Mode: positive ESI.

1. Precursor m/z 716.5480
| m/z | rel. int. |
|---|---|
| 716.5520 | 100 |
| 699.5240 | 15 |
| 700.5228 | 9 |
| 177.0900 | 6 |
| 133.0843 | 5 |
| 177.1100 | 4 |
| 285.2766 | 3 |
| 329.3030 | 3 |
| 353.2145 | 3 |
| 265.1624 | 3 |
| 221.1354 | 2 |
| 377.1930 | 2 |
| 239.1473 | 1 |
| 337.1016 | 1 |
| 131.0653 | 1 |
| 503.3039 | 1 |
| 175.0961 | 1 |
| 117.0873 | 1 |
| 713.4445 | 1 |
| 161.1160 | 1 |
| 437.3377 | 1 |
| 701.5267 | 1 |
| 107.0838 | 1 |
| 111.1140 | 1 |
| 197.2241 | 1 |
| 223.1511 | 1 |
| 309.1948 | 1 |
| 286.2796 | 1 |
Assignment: Mass differences fit NH3 to 699.5240. Tentative composition C36H78NO12+. This scan alone may not settle the call. Observed at 7.2 min.

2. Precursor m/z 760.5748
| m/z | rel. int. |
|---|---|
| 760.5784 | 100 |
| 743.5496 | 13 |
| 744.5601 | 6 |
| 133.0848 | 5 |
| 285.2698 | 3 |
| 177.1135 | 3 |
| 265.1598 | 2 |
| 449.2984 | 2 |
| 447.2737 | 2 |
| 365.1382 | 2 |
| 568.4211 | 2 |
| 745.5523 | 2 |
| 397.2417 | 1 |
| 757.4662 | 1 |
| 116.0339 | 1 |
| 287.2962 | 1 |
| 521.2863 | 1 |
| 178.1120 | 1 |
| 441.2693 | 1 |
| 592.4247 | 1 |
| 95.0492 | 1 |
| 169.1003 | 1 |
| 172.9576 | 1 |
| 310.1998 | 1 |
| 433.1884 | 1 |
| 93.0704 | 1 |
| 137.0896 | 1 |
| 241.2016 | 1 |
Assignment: Mass differences fit NH3 to 743.5496. Tentative composition C38H82NO13+. This scan alone may not settle the call. Observed at 7.2 min.

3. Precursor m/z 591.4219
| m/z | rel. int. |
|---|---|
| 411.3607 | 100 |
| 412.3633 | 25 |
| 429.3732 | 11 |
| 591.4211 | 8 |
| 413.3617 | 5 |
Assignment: Mass differences fit C6H12O6 to 411.3607. Tentatively CCC(CCC(C)C1CCC2C3C(=O)C=C4CC(OC5OC(CO)C(O)C(O)C5O)CCC4(C)C3CCC12C)C(C)C or a related isomer (C35H58O7, [M+H]+). Likely class: Steroids and steroid derivatives. Observed at 7.2 min.
Possible structures for C35H58O7 [M+H]+ (probability): 60% CCC(CCC(C)C1CCC2C3C(=O)C=C4CC(OC5OC(CO)C(O)C(O)C5O)CCC4(C)C3CCC12C)C(C)C; 40% none of these

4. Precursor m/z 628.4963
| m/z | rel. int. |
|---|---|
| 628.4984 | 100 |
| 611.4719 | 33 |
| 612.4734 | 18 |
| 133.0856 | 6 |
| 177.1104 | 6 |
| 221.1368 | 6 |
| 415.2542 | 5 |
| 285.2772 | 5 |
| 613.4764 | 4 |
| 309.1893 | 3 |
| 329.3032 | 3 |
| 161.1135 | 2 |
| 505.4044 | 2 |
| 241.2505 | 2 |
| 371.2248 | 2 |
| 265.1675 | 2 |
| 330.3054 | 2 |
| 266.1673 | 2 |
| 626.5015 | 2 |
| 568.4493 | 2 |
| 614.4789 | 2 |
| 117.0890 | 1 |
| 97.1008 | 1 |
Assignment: Mass differences fit NH3 to 611.4719. Likely formula C32H66O10 ([M+NH4]+, ion C32H70NO10+). Likely class: Organooxygen compounds. Observed at 7.3 min.
Possible structures for C32H66O10 [M+NH4]+ (probability): 53% CCCCCCCCCCCCCCOCCOCCOCCOCCOCCOCCOCCOCCOCCO; 47% none of these

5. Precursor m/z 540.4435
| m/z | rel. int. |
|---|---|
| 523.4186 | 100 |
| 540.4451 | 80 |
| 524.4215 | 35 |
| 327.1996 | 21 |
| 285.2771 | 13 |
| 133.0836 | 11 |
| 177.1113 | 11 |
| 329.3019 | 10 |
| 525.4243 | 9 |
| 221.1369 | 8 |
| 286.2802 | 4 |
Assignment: Mass differences fit NH3 to 523.4186. Tentatively CCCCCCCCCCCCCCOCCOCCOCCOCCOCCOCCOCCO or a related isomer (C28H58O8, [M+NH4]+). Observed at 7.3 min.
Possible structures for C28H58O8 [M+NH4]+ (probability): 65% CCCCCCCCCCCCCCOCCOCCOCCOCCOCCOCCOCCO; 35% none of these

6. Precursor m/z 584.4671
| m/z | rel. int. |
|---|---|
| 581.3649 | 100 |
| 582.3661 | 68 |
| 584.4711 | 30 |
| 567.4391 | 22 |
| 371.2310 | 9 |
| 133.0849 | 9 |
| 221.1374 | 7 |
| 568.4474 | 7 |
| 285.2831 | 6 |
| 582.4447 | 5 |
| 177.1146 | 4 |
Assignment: Mass differences fit NH3 to 567.4391. Tentative composition C30H66NO9+. This scan alone may not settle the call. Much of the strong signal is not assigned to this ion. Observed at 7.3 min.

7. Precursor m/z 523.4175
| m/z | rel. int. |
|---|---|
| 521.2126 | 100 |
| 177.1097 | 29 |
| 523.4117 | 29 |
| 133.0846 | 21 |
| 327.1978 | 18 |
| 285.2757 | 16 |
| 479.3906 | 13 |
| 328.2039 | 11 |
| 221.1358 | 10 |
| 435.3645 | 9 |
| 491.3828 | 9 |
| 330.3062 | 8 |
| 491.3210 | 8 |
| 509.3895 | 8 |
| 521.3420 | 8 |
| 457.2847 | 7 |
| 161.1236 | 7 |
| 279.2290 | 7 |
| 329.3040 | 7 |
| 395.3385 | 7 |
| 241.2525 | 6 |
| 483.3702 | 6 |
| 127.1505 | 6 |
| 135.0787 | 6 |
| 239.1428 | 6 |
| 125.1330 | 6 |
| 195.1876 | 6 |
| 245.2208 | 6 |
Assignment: Ion formula C28H59O8+; adduct and structure open. This scan alone may not settle the call. Observed at 7.3 min.

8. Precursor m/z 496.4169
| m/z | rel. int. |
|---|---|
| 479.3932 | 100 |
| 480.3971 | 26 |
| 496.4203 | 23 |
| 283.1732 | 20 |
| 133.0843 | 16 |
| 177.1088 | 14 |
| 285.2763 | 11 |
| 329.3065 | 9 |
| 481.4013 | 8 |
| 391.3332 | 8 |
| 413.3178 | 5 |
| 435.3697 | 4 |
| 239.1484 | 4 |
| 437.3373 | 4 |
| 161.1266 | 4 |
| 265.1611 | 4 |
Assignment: Tentatively 3,6,9,12,15,18-Hexaoxadotriacontan-1-ol, CCCCCCCCCCCCCCOCCOCCOCCOCCOCCOCCO or a related isomer (C26H54O7, [M+NH4]+). Observed at 7.4 min.
Possible structures for C26H54O7 [M+NH4]+ (probability): 50% 3,6,9,12,15,18-Hexaoxadotriacontan-1-ol, CCCCCCCCCCCCCCOCCOCCOCCOCCOCCOCCO; 50% none of these

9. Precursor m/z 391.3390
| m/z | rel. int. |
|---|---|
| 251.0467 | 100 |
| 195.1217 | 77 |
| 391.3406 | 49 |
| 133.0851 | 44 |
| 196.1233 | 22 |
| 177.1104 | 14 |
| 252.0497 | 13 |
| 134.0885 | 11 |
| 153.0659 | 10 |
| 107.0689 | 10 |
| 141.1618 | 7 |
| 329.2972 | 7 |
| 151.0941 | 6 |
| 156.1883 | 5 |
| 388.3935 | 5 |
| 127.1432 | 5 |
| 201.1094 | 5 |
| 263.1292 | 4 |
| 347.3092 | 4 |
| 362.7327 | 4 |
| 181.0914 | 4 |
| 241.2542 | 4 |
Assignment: Likely formula C22H46O5 ([M+H]+, ion C22H47O5+). Observed at 7.4 min.

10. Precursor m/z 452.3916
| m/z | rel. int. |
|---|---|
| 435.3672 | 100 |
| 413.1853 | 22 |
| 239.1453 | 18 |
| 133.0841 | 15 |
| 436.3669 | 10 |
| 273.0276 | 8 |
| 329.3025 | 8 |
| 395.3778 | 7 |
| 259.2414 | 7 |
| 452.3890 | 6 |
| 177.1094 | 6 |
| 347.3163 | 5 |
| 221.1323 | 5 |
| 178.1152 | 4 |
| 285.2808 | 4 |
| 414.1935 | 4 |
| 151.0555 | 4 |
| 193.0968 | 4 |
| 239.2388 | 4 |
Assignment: Mass differences fit NH3 to 435.3672. Likely formula C24H50O6 ([M+NH4]+, ion C24H54NO6+). Likely class: Organooxygen compounds. This scan alone may not settle the call. Observed at 7.4 min.
Possible structures for C24H50O6 [M+NH4]+ (probability): 42% CCCCCCCCCCCCCCOCCOCCOCCOCCOCCO; 58% none of these

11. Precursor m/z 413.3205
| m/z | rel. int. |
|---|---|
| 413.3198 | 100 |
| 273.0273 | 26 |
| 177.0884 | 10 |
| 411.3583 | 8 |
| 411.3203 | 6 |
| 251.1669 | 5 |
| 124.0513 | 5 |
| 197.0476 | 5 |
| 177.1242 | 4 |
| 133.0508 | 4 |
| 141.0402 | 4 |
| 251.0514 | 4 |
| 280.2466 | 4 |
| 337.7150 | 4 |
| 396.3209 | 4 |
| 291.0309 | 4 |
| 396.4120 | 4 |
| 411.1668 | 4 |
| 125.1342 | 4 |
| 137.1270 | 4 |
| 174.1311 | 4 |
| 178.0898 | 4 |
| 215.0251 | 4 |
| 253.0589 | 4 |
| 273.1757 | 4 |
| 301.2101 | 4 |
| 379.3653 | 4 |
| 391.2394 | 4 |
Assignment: Tentative composition C22H46NaO5+. This ion alone may not settle the call. Observed at 7.4 min.

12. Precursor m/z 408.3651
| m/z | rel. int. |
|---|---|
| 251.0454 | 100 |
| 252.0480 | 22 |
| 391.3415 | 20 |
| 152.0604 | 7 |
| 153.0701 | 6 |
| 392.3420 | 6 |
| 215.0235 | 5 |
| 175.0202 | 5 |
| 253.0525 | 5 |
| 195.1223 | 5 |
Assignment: Likely formula C22H46O5 ([M+NH4]+, ion C22H50NO5+). Much of the strong signal is not assigned to this ion. Observed at 7.4 min.

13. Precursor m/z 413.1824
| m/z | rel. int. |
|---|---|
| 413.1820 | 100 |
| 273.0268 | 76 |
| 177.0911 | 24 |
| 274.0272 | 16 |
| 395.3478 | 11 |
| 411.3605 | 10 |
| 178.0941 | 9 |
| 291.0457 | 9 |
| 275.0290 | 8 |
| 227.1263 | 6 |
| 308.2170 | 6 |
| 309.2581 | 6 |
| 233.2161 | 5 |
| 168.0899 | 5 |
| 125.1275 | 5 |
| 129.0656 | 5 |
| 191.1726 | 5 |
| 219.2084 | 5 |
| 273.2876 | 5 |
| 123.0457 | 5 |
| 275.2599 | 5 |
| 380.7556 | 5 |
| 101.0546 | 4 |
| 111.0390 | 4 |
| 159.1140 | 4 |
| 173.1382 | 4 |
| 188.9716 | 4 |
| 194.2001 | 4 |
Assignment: Tentative composition C22H31NaO4P+. This scan alone may not settle the call. Observed at 7.4 min.

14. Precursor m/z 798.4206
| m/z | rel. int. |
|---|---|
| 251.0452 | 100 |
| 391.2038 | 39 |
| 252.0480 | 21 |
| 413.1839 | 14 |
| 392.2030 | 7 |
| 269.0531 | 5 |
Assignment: Tentatively Isodecyl diphenyl phosphate, CC(C)CCCCCCCOP(=O)(Oc1ccccc1)Oc1ccccc1 or a related isomer (C22H31O4P, [2M+NH4]+). This ion alone may not settle the call. Observed at 7.5 min.

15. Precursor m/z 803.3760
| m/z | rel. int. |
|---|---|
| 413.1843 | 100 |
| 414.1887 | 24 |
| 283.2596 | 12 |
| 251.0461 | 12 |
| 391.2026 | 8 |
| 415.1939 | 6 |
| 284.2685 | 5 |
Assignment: Tentative composition C44H62NaO8P2+. This ion alone may not settle the call. Observed at 7.5 min.

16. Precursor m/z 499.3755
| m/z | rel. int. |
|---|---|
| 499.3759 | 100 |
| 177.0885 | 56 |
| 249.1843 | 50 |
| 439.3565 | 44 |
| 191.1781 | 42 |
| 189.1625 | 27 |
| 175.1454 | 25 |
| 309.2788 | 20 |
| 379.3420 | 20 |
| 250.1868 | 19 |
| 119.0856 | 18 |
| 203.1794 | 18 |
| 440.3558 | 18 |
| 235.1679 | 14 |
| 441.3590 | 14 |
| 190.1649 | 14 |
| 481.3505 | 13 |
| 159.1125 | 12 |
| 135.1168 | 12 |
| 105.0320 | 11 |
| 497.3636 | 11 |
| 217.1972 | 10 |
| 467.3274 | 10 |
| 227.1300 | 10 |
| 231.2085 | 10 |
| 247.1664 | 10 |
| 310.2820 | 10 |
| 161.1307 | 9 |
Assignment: Mass differences fit C2H4O2 to 439.3565. Tentative composition C32H51O4+. Observed at 7.6 min.

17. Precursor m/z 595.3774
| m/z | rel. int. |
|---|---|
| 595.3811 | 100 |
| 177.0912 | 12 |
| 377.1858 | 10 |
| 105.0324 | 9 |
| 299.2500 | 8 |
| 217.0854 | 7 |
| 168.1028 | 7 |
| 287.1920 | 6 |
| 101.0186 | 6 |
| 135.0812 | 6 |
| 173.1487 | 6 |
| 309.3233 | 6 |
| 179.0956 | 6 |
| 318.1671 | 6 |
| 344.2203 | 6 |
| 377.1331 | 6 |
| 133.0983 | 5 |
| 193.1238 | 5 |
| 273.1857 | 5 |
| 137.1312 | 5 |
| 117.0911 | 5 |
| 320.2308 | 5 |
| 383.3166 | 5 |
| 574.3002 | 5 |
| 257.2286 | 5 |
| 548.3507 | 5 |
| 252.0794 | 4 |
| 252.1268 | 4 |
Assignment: Tentative composition C31H56NaO9+. This ion alone may not settle the call. Observed at 7.6 min.

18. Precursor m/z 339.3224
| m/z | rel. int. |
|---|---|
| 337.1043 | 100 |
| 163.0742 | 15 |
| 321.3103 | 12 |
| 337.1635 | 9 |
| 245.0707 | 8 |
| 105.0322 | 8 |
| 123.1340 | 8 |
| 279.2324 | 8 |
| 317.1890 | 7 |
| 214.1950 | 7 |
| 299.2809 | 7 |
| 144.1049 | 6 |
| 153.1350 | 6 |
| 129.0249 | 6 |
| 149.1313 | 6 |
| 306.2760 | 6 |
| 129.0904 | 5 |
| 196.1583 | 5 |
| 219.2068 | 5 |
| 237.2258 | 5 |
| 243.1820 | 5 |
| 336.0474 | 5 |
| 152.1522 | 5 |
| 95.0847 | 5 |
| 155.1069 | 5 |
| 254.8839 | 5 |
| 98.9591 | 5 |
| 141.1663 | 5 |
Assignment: Mass differences fit H2O to 321.3103. Tentative composition C22H43O2+. This scan alone may not settle the call. Much of the strong signal is not assigned to this ion. Observed at 7.6 min.

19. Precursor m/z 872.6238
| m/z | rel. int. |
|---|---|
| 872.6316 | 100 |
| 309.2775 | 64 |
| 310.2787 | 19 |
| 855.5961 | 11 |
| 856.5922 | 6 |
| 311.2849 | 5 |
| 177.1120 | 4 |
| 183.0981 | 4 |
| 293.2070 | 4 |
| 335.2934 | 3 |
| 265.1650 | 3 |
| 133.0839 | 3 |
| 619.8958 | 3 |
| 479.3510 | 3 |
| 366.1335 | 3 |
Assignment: Mass differences fit NH3 to 855.5961. Likely formula C44H86O15 ([M+NH4]+, ion C44H90NO15+). This scan alone may not settle the call. Observed at 7.6 min.
Possible structures for C44H86O15 [M+NH4]+ (probability): 14% CCCCCCCCC=CCCCCCCCC(=O)OCCOCCOCCOCCOCCOCCOCCOCCOCCOCCOCCOCCOCCO (in silico); 86% none of these

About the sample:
Source: Homo sapiens
Mass spectrometer: maXis
Material: skin swab
Study: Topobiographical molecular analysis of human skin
